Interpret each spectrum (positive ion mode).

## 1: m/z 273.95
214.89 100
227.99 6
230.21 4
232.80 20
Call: Reads as inorganic or metal-containing ion. RT 568 s. CE 35.

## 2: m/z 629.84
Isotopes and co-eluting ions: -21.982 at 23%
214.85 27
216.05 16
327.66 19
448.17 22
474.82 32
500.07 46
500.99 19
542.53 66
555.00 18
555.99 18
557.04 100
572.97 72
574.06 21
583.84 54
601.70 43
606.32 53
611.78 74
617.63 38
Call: Reads as multiply charged ion. Another ion of the same compound would help confirm this. RT 579 s. CE 35.

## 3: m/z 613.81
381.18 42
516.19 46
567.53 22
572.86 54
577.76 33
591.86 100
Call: Reads as inorganic or metal-containing ion. The spectrum may be mixed. RT 375 s. CE 35.

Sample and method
Listed for the study as a whole: food metagenome, blank sample
Instrument: LTQ-FT (Thermo Fisher Scientific)
Sample: food: Lactic acid bacteria beverages; organism: food metagenome
Title: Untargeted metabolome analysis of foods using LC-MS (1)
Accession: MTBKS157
